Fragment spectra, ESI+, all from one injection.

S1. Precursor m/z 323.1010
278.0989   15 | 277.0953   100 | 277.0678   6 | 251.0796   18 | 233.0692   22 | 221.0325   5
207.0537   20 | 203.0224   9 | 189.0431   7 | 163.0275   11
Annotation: Likely metal adduct ion. Eluted at 51 s.

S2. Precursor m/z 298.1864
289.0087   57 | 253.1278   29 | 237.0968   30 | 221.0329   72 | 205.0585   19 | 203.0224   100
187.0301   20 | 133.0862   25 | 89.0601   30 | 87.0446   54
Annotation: The ion is C12H28NO7+. A better scan would help confirm this. Some main peaks are unassigned, so the spectrum may be mixed. Eluted at 52 s.

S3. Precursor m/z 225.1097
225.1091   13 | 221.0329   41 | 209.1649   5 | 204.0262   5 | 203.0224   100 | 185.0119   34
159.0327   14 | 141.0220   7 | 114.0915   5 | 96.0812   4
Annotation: Best ion formula, uncertain: C10H18NaO4+. A better scan would help confirm this. Some main peaks are unassigned, so the spectrum may be mixed. Eluted at 59 s.

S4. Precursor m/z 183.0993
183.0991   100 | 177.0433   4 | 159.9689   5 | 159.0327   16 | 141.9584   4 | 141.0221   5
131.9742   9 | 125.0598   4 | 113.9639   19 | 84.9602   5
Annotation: Best ion formula, uncertain: C6H11N6O+. Eluted at 58 s.

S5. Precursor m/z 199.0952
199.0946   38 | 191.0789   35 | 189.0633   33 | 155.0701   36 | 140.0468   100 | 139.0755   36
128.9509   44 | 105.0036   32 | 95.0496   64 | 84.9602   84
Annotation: Best ion formula, uncertain: C10H15O4+. A better scan would help confirm this. Eluted at 54 s.

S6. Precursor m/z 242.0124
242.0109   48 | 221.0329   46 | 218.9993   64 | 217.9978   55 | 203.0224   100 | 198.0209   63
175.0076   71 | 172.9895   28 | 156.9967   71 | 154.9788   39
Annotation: Reads as iron adduct ion (FeC9H11N2ONa+). Eluted at 57 s.

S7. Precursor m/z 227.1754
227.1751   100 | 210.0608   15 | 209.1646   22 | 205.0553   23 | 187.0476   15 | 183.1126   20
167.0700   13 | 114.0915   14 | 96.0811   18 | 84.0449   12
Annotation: Best ion formula, uncertain: C12H23N2O2+. Eluted at 53 s.

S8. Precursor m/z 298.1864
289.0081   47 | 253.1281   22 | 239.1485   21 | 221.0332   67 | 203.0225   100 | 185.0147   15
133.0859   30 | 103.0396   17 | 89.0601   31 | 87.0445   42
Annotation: Best ion formula, uncertain: C12H28NO7+. A better scan would help confirm this. Some main peaks are unassigned, so the spectrum may be mixed. Eluted at 58 s.

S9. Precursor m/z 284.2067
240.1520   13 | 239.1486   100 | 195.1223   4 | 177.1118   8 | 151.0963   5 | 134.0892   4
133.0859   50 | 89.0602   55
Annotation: [M+NH4]+ of C12H26O6; best candidate, uncertain: 3,6,9,12,15-Pentaoxaheptadecan-1-ol, CCOCCOCCOCCOCCOCCO. Likely class: Organooxygen compounds. Eluted at 59 s.
Possible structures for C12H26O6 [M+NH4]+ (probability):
3,6,9,12,15-Pentaoxaheptadecan-1-ol, CCOCCOCCOCCOCCOCCO 0.55
not listed 0.45
Peak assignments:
m/z 239.1486 C10H23O6+
m/z 151.0963 C6H15O4+
m/z 89.0602 C4H9O2+

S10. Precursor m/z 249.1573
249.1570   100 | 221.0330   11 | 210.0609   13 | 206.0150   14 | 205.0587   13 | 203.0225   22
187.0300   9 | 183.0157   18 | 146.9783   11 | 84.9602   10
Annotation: Best ion formula, uncertain: C12H22N2NaO2+. A better scan would help confirm this. Some main peaks are unassigned, so the spectrum may be mixed. Eluted at 53 s.

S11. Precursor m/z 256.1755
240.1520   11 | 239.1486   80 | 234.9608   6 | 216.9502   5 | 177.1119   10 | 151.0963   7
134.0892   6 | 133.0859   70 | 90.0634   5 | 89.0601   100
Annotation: [M+NH4]+ of C10H22O6, probably pentaethylene glycol, OCCOCCOCCOCCOCCO. Eluted at 54 s.
Possible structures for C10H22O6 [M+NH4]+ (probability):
pentaethylene glycol, OCCOCCOCCOCCOCCO 0.90
not listed 0.10
Peak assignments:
m/z 239.1486 C10H23O6+
m/z 177.1119 C8H17O4+ from *CCOCCOCCOCCO
m/z 151.0963 C6H15O4+ from *OCCOCCOCCO
m/z 89.0601 C4H9O2+ from *CCOCCO

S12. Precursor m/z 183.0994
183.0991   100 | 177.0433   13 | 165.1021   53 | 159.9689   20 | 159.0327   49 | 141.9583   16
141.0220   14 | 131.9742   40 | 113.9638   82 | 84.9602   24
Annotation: Best ion formula, uncertain: C6H11N6O+. A better scan would help confirm this. Some main peaks are unassigned, so the spectrum may be mixed. Eluted at 52 s.

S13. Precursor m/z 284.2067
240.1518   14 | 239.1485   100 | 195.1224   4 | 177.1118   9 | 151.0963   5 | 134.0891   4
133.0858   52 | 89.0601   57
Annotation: [M+NH4]+ of C12H26O6; best candidate, uncertain: 3,6,9,12,15-Pentaoxaheptadecan-1-ol, CCOCCOCCOCCOCCOCCO. Likely class: Organooxygen compounds. Eluted at 53 s.
Possible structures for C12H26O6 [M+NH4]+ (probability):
3,6,9,12,15-Pentaoxaheptadecan-1-ol, CCOCCOCCOCCOCCOCCO 0.55
not listed 0.45
Peak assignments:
m/z 239.1485 C10H23O6+
m/z 151.0963 C6H15O4+
m/z 89.0601 C4H9O2+

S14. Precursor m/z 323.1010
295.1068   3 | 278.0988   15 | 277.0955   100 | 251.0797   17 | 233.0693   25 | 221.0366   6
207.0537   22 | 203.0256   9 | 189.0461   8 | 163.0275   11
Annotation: Likely metal adduct ion. Eluted at 57 s.

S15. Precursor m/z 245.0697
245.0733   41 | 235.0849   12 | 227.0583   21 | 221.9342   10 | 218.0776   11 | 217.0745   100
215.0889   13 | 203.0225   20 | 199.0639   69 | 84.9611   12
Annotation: Likely metal adduct ion. Eluted at 53 s.

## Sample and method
Source given for the study: environmental samples
Mass spectrometer: Q Exactive
This injection: extract: 50% ethanol swab; material: surface swab; setting: roommates apartment
Dataset: MS Human Habitat Group 4
Accession: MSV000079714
